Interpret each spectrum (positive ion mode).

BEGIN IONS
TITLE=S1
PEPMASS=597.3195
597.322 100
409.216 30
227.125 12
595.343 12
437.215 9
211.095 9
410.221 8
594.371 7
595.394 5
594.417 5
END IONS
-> Ion formula probably C29H50NaO11+. Retention 5.4 min.

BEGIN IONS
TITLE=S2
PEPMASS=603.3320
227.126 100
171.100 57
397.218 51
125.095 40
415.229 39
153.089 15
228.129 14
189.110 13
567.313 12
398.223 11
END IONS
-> Mass differences fit 2 H2O to 567.313. Ion formula probably C30H51O12+. Retention 5.5 min.

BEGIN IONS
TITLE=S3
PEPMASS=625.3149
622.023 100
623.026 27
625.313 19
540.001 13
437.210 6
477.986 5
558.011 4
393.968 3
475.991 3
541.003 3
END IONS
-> Ion formula probably C30H50NaO12+. Another ion of the same compound would help confirm this. Much of the strong signal is not assigned to this ion. Retention 5.5 min.

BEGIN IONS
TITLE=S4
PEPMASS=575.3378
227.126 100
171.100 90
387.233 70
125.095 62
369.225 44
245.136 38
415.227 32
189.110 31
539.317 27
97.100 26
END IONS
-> Mass differences fit 2 H2O to 539.317. Likely formula C29H50O11 ([M+H]+, ion C29H51O11+). A better scan would help confirm this. Confidence 0.70. Retention 5.4 min.

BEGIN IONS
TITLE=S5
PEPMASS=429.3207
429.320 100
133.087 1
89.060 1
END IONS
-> Tentatively Laureth-5, CCCCCCCCCCCCOCCOCCOCCOCCOCCO or a related isomer (C22H46O6, [M+Na]+). A better scan would help confirm this. Confidence 0.67. Retention 6.8 min.
Ranked candidates for C22H46O6 [M+Na]+: Laureth-5, CCCCCCCCCCCCOCCOCCOCCOCCOCCO 0.30 | CCCCCCCCOCCOCCOCCOCCOCCOCCCC 0.07 | not listed 0.63

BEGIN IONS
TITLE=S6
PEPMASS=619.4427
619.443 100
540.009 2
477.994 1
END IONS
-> Ion formula probably C31H64NaO10+. Another ion of the same compound would help confirm this. Retention 6.8 min.

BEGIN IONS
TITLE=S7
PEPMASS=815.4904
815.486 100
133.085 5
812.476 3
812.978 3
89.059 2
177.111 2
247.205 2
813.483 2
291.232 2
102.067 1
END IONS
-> By mass alone: 89.059 C4H9O2+. Retention 6.5 min.

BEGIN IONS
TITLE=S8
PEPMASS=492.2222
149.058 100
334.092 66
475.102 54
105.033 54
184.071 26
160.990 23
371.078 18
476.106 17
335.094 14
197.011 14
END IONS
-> Ion formula probably C25H34NO9+. Another ion of the same compound would help confirm this. Confidence 0.56. Retention 5.8 min.

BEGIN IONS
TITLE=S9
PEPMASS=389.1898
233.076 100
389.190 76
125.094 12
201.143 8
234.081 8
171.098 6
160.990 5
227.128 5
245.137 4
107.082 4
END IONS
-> Ion formula probably C20H30NaO6+. A better scan would help confirm this. Confidence 0.67. Retention 5.8 min.

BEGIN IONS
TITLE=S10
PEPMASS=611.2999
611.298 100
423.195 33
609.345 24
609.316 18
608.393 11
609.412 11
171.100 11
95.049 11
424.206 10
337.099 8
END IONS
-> Ion formula probably C29H48NaO12+. Retention 5.4 min.

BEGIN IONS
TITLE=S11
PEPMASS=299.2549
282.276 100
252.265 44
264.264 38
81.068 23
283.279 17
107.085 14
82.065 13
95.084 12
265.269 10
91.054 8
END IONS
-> Ion formula C18H35O3+; adduct and structure open. A better scan would help confirm this. Much of the strong signal is not assigned to this ion. Retention 5.8 min.

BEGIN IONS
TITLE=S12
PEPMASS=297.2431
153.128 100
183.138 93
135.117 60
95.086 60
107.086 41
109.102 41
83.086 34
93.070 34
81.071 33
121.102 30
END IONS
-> Main product ions: 183.138 C11H19O2+, 153.128 C10H17O+, 135.117 C10H15+, 95.086 C7H11+. Ion formula C18H33O3+; adduct and structure open. Confidence 1.00. Retention 6.7 min.

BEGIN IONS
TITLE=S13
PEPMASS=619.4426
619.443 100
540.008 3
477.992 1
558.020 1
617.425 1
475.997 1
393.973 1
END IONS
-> Ion formula probably C31H64NaO10+. Another ion of the same compound would help confirm this. Retention 6.8 min.

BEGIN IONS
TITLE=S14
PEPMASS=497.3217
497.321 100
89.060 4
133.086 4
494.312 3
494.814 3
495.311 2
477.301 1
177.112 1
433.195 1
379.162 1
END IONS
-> By mass alone: 89.060 C4H9O2+. Retention 6.7 min.

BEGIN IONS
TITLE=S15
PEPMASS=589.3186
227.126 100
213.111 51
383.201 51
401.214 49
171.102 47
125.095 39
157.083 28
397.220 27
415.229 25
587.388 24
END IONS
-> Fragments: 227.126 C12H19O4+, 213.111 C11H17O4+. Ion formula probably C29H49O12+. Retention 5.3 min.

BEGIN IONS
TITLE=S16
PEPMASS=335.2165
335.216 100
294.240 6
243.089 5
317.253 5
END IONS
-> Ion formula probably C18H32NaO4+. A better scan would help confirm this. Retention 5.6 min.

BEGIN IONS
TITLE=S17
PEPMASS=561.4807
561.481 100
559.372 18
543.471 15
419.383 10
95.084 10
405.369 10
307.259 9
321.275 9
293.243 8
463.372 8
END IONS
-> Mass differences fit H2O to 543.471. Retention 6.4 min.

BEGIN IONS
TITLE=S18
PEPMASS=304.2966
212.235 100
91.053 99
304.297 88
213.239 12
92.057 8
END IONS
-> Ion formula C21H38N+; adduct and structure open. A better scan would help confirm this. Retention 6.1 min.

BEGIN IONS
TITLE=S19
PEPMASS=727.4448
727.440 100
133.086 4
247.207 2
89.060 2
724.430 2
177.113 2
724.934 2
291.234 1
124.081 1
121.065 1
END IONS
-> By mass alone: 89.060 C4H9O2+. Formula candidates: C35H67O15+ 0.11. Retention 6.5 min.

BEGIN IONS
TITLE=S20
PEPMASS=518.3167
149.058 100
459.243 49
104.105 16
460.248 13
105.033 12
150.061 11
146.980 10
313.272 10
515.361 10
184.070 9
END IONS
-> Mass differences fit C3H9N to 459.243. A weak lead: LPC 16:0, C24H50NO7P, [M+Na]+. Another ion of the same compound would help confirm this. Confidence 0.68. Retention 6.1 min.

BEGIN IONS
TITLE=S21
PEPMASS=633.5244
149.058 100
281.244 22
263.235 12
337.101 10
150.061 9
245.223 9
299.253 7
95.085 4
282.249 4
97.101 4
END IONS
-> Ion formula probably C36H73O8+. A better scan would help confirm this. Confidence 0.50. Retention 5.8 min.
Ranked candidates for C18H36O4 [2M+H]+: 9,10-Dihydroxystearic acid, CCCCCCCCC(O)C(O)CCCCCCCC(=O)O 0.26 | 1-[(2S,5R)-5-ethyloxolan-2-yl]dodecane-1,4,5-triol, CCCCCCCC(O)C(O)CCC(O)C1CCC(CC)O1 0.03 | not listed 0.71

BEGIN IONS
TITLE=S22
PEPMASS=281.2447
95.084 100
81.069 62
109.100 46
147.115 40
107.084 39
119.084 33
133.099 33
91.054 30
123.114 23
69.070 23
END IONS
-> By mass alone: 69.070 C5H9+. Formula candidates: C18H33O2+ 0.12. Retention 5.9 min.

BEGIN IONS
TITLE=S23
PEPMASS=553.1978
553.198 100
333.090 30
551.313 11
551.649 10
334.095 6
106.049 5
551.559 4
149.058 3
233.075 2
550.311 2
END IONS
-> Ion formula probably C30H31O10+. What was isolated is the M+2 isotope of that ion. Retention 6.4 min.

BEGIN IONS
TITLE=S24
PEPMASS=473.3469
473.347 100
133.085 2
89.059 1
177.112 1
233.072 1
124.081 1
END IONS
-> Ion formula probably C24H50NaO7+. A better scan would help confirm this. Confidence 0.70. Retention 6.8 min.
Ranked candidates for C24H50O7 [M+Na]+: Hexaethylene glycol monododecyl ether, CCCCCCCCCCCCOCCOCCOCCOCCOCCOCCO 0.34 | not listed 0.66

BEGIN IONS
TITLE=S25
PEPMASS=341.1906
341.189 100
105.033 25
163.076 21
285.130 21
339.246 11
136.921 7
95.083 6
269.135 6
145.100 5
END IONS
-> Mass differences fit C4H8 to 285.130. Formula candidates: C17H29N2O3S+ 0.24. Retention 5.7 min.

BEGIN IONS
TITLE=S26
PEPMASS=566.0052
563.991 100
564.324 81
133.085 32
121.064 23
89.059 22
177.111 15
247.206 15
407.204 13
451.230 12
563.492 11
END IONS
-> By mass alone: 89.059 C4H9O2+. Retention 6.5 min.

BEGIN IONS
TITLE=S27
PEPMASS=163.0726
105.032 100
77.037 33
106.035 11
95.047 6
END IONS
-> Ion formula probably C8H12NaO2+. A better scan would help confirm this. Confidence 0.63. Retention 6.4 min.

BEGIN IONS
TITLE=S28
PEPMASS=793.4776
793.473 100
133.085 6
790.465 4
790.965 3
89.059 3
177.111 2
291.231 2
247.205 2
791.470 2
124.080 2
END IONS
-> By mass alone: 89.059 C4H9O2+. Retention 6.5 min.

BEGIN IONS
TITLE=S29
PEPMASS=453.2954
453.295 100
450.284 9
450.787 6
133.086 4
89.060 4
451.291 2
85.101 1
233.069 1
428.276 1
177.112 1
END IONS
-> By mass alone: 89.060 C4H9O2+, 85.101 C6H13+. Retention 6.8 min.

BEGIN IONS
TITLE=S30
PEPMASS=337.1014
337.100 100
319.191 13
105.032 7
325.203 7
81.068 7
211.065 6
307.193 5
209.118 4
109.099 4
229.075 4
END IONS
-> Ion formula probably C18H18NaO5+. A better scan would help confirm this. Retention 5.9 min.

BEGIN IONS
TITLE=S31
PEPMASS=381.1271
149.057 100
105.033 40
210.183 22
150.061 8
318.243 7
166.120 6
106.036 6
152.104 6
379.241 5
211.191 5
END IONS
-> [M+Na]+ of C20H22O6, probably Triethylene glycol dibenzoate, O=C(OCCOCCOCCOC(=O)c1ccccc1)c1ccccc1. A better scan would help confirm this. Confidence 0.80. Retention 5.7 min.
Ranked candidates for C20H22O6 [M+Na]+: Triethylene glycol dibenzoate, O=C(OCCOCCOCCOC(=O)c1ccccc1)c1ccccc1 0.80 | not listed 0.20

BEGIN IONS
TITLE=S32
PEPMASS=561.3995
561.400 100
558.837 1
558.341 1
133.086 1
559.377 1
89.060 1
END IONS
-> Fragments: 133.086 C6H13O3+, 89.060 C4H9O2+. Ion formula probably C28H58NaO9+. Retention 6.7 min.

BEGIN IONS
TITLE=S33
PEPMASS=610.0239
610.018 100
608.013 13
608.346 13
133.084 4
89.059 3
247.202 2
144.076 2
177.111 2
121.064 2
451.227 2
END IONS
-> By mass alone: 89.059 C4H9O2+. Retention 6.4 min.

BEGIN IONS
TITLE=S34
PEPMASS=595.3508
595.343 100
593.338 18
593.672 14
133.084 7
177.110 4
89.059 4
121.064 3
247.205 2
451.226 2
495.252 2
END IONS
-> By mass alone: 89.059 C4H9O2+. Retention 6.5 min.

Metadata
Source: Homo sapiens
Instrument: maXis
Material: rectal swab
Clinical group: pregnant
Treatment: before probiotic supplement
Method: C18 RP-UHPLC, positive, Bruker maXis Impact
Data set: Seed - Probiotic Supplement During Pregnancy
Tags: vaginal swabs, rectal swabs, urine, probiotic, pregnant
